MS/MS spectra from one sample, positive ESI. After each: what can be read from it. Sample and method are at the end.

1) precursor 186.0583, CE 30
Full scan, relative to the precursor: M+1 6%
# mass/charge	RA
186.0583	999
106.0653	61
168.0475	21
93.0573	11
Tentative composition C8H12NO2S+. This spectrum alone may not be enough to confirm it. Observed at 240 s.
Peak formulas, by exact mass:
  93.0573: C6H7N+•
  106.0653: C7H8N+ (CH4O2S lost)
  168.0475: C8H10NOS+ (H2O lost)
  186.0583: C8H12NO2S+ (precursor)

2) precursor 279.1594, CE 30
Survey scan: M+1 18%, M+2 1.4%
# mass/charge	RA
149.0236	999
Tentatively Dibutyl phthalate, CCCCOC(=O)c1ccccc1C(=O)OCCCC or a related isomer (C16H22O4, [M+H]+). Observed at 232 s.
Peak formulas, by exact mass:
  149.0236: C8H5O3+
Possible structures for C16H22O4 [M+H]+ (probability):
  0.47 Dibutyl phthalate, CCCCOC(=O)c1ccccc1C(=O)OCCCC
  0.07 Diisobutyl phthalate, CC(C)COC(=O)c1ccccc1C(=O)OCC(C)C
  0.06 Octyl hydrogen phthalate, CCCCCCCCOC(=O)c1ccccc1C(=O)O
  0.04 MEHP, CCCCC(CC)COC(=O)c1ccccc1C(=O)O
  0.36 something else

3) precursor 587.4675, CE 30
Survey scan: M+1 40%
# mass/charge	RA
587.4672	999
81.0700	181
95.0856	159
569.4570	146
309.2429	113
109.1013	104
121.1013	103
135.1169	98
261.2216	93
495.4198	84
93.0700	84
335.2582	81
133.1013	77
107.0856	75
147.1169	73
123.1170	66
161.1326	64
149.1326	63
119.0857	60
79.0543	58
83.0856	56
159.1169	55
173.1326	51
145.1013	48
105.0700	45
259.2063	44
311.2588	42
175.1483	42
Tentative composition C37H63O5+. Observed at 251 s.
Peak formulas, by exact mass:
  79.0543: C6H7+
  81.0700: C6H9+
  83.0856: C6H11+
  93.0700: C7H9+
  95.0856: C7H11+
  105.0700: C8H9+
  107.0856: C8H11+
  109.1013: C8H13+
  119.0857: C9H11+
  121.1013: C9H13+
  123.1170: C9H15+
  133.1013: C10H13+
  135.1169: C10H15+
  145.1013: C11H13+
  147.1169: C11H15+
  149.1326: C11H17+
  159.1169: C12H15+
  161.1326: C12H17+
  173.1326: C13H17+
  175.1483: C13H19+
  259.2063: C18H27O+
  261.2216: C18H29O+
  309.2429: C19H33O3+
  311.2588: C19H35O3+
  335.2582: C21H35O3+
  495.4198: C34H55O2+ (C3H8O3 lost)
  569.4570: C37H61O4+ (H2O lost)
  587.4672: C37H63O5+ (precursor)

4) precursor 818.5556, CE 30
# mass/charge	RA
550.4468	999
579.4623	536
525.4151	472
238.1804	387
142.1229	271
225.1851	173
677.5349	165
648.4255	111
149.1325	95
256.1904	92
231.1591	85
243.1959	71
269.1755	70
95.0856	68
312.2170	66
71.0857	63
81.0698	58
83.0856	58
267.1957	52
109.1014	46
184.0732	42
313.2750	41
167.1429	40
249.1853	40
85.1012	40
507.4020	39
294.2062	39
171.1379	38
Precursor loses C2H8NO4P to 677.5349. Small ions: 149.1325 C11H17+, 142.1229 C8H16NO+, 95.0856 C7H11+, 83.0856 C6H11+, 81.0698 C6H9+, 71.0857 C5H11+. Formula: undetermined. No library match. Observed at 233 s.

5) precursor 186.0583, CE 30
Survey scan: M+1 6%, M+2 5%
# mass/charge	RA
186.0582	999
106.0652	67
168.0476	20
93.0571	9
Tentative composition C8H12NO2S+. This spectrum alone may not be enough to confirm it. Observed at 243 s.
Peak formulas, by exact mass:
  93.0571: C6H7N+•
  106.0652: C7H8N+ (CH4O2S lost)
  168.0476: C8H10NOS+ (H2O lost)
  186.0582: C8H12NO2S+ (precursor)

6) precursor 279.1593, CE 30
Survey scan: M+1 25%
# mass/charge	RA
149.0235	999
Tentatively Dibutyl phthalate, CCCCOC(=O)c1ccccc1C(=O)OCCCC or a related isomer (C16H22O4, [M+H]+). Class: Benzene and substituted derivatives. Observed at 237 s.
Peak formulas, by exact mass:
  149.0235: C8H5O3+
Possible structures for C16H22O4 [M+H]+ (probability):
  0.48 Dibutyl phthalate, CCCCOC(=O)c1ccccc1C(=O)OCCCC
  0.08 Diisobutyl phthalate, CC(C)COC(=O)c1ccccc1C(=O)OCC(C)C
  0.05 Octyl hydrogen phthalate, CCCCCCCCOC(=O)c1ccccc1C(=O)O
  0.39 something else

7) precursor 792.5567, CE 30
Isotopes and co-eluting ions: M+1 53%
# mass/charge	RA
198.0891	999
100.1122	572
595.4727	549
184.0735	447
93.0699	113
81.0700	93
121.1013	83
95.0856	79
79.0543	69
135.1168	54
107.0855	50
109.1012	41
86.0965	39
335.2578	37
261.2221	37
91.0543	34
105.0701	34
Tentative composition C45H79NO8P+. Observed at 246 s.
Peak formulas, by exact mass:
  79.0543: C6H7+
  81.0700: C6H9+
  93.0699: C7H9+
  95.0856: C7H11+
  100.1122: C6H14N+
  107.0855: C8H11+
  109.1012: C8H13+
  121.1013: C9H13+
  135.1168: C10H15+
  184.0735: C5H15NO4P+
  198.0891: C6H17NO4P+
  595.4727: C39H63O4+

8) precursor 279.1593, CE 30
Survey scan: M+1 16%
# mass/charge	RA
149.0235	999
Tentatively Dibutyl phthalate, CCCCOC(=O)c1ccccc1C(=O)OCCCC or a related isomer (C16H22O4, [M+H]+). Observed at 241 s.
Peak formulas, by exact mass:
  149.0235: C8H5O3+
Possible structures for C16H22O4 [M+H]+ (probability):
  0.48 Dibutyl phthalate, CCCCOC(=O)c1ccccc1C(=O)OCCCC
  0.07 Diisobutyl phthalate, CC(C)COC(=O)c1ccccc1C(=O)OCC(C)C
  0.05 Octyl hydrogen phthalate, CCCCCCCCOC(=O)c1ccccc1C(=O)O
  0.40 something else

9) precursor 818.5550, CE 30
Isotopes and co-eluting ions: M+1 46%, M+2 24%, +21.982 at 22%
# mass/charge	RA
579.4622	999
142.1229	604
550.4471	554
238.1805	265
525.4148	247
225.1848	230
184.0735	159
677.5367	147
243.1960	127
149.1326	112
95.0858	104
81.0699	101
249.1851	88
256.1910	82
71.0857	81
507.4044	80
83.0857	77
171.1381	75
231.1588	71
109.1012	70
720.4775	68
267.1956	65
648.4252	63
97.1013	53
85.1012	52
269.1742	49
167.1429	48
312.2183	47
Precursor loses C2H8NO4P to 677.5367. Small ions: 171.1381 C10H19O2+, 149.1326 C11H17+, 142.1229 C8H16NO+, 109.1012 C8H13+, 97.1013 C7H13+, 95.0858 C7H11+, 85.1012 C6H13+, 83.0857 C6H11+, 81.0699 C6H9+, 71.0857 C5H11+. Formula: undetermined. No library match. Observed at 230 s.

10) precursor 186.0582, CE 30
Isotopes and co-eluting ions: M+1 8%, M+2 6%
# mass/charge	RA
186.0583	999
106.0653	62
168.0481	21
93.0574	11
Tentative composition C8H12NO2S+. This spectrum alone may not be enough to confirm it. Observed at 250 s.
Peak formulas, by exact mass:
  93.0574: C6H7N+•
  106.0653: C7H8N+ (CH4O2S lost)
  168.0481: C8H10NOS+ (H2O lost)
  186.0583: C8H12NO2S+ (precursor)

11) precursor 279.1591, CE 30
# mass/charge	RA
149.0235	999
Tentatively Dibutyl phthalate, CCCCOC(=O)c1ccccc1C(=O)OCCCC or a related isomer (C16H22O4, [M+H]+). Observed at 234 s.
Peak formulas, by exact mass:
  149.0235: C8H5O3+
Possible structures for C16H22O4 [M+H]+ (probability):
  0.48 Dibutyl phthalate, CCCCOC(=O)c1ccccc1C(=O)OCCCC
  0.07 Diisobutyl phthalate, CC(C)COC(=O)c1ccccc1C(=O)OCC(C)C
  0.06 Octyl hydrogen phthalate, CCCCCCCCOC(=O)c1ccccc1C(=O)O
  0.03 Butyl isobutyl phthalate, CCCCOC(=O)c1ccccc1C(=O)OCC(C)C
  0.36 something else

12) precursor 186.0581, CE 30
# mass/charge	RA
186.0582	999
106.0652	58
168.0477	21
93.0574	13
Tentative composition C8H12NO2S+. This spectrum alone may not be enough to confirm it. Observed at 238 s.
Peak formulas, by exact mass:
  93.0574: C6H7N+•
  106.0652: C7H8N+ (CH4O2S lost)
  168.0477: C8H10NOS+ (H2O lost)
  186.0582: C8H12NO2S+ (precursor)

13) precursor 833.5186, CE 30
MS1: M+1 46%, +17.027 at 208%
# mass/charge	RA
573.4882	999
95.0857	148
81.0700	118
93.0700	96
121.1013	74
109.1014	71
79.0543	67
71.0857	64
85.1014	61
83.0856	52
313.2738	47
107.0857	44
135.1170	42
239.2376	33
A weak lead: PI 34:3, C43H77O13P, [M+H]+. Observed at 242 s.
Peak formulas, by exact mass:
  71.0857: C5H11+
  79.0543: C6H7+
  81.0700: C6H9+
  83.0856: C6H11+
  85.1014: C6H13+
  93.0700: C7H9+
  95.0857: C7H11+
  107.0857: C8H11+
  109.1014: C8H13+
  121.1013: C9H13+
  135.1170: C10H15+
  313.2738: C19H37O3+
  573.4882: C37H65O4+

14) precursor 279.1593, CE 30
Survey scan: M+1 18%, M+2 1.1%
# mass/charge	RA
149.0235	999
Tentatively Dibutyl phthalate, CCCCOC(=O)c1ccccc1C(=O)OCCCC or a related isomer (C16H22O4, [M+H]+). Observed at 252 s.
Peak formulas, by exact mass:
  149.0235: C8H5O3+
Possible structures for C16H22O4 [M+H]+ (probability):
  0.48 Dibutyl phthalate, CCCCOC(=O)c1ccccc1C(=O)OCCCC
  0.07 Diisobutyl phthalate, CC(C)COC(=O)c1ccccc1C(=O)OCC(C)C
  0.05 Octyl hydrogen phthalate, CCCCCCCCOC(=O)c1ccccc1C(=O)O
  0.04 MEHP, CCCCC(CC)COC(=O)c1ccccc1C(=O)O
  0.36 something else

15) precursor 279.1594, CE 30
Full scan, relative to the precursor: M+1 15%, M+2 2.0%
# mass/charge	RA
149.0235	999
Tentatively Dibutyl phthalate, CCCCOC(=O)c1ccccc1C(=O)OCCCC or a related isomer (C16H22O4, [M+H]+). Observed at 244 s.
Peak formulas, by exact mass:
  149.0235: C8H5O3+
Possible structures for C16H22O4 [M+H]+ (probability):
  0.48 Dibutyl phthalate, CCCCOC(=O)c1ccccc1C(=O)OCCCC
  0.07 Diisobutyl phthalate, CC(C)COC(=O)c1ccccc1C(=O)OCC(C)C
  0.05 Octyl hydrogen phthalate, CCCCCCCCOC(=O)c1ccccc1C(=O)O
  0.04 MEHP, CCCCC(CC)COC(=O)c1ccccc1C(=O)O
  0.36 something else

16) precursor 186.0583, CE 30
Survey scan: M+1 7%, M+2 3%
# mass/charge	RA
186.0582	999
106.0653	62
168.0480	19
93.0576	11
Tentative composition C8H12NO2S+. This spectrum alone may not be enough to confirm it. Observed at 229 s.
Peak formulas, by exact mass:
  93.0576: C6H7N+•
  106.0653: C7H8N+ (CH4O2S lost)
  168.0480: C8H10NOS+ (H2O lost)
  186.0582: C8H12NO2S+ (precursor)

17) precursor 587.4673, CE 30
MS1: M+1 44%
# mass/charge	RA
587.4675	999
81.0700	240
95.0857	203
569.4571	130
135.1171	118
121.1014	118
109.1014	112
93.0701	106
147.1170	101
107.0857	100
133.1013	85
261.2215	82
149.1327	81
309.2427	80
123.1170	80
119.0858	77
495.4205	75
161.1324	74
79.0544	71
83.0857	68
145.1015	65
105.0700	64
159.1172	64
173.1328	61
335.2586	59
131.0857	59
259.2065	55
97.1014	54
Tentative composition C37H63O5+. Class: Glycerolipids. Observed at 231 s.
Peak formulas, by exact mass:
  79.0544: C6H7+
  81.0700: C6H9+
  83.0857: C6H11+
  93.0701: C7H9+
  95.0857: C7H11+
  97.1014: C7H13+
  105.0700: C8H9+
  107.0857: C8H11+
  109.1014: C8H13+
  119.0858: C9H11+
  121.1014: C9H13+
  123.1170: C9H15+
  131.0857: C10H11+
  133.1013: C10H13+
  135.1171: C10H15+
  145.1015: C11H13+
  147.1170: C11H15+
  149.1327: C11H17+
  159.1172: C12H15+
  161.1324: C12H17+
  173.1328: C13H17+
  259.2065: C18H27O+
  261.2215: C18H29O+
  309.2427: C19H33O3+
  335.2586: C21H35O3+
  495.4205: C34H55O2+ (C3H8O3 lost)
  569.4571: C37H61O4+ (H2O lost)
  587.4675: C37H63O5+ (precursor)

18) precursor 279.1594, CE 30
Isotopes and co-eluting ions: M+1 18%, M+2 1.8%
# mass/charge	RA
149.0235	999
Tentatively Dibutyl phthalate, CCCCOC(=O)c1ccccc1C(=O)OCCCC or a related isomer (C16H22O4, [M+H]+). Class: Benzene and substituted derivatives. Observed at 229 s.
Peak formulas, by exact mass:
  149.0235: C8H5O3+
Possible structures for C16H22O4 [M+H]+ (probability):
  0.48 Dibutyl phthalate, CCCCOC(=O)c1ccccc1C(=O)OCCCC
  0.07 Diisobutyl phthalate, CC(C)COC(=O)c1ccccc1C(=O)OCC(C)C
  0.05 Octyl hydrogen phthalate, CCCCCCCCOC(=O)c1ccccc1C(=O)O
  0.04 MEHP, CCCCC(CC)COC(=O)c1ccccc1C(=O)O
  0.36 something else

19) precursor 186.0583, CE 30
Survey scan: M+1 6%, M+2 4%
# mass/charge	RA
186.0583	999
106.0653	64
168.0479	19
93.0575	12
Tentative composition C8H12NO2S+. This spectrum alone may not be enough to confirm it. Observed at 247 s.
Peak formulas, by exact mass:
  93.0575: C6H7N+•
  106.0653: C7H8N+ (CH4O2S lost)
  168.0479: C8H10NOS+ (H2O lost)
  186.0583: C8H12NO2S+ (precursor)

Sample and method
Organism: Arabidopsis thaliana
MS platform: Thermo Q Exactive HF hybrid Orbitrap
Method: lipidomics, CSH C18, positive mode
Material: plant tissue
Dataset: Arabidopsis Nit1 knockout metabolomics
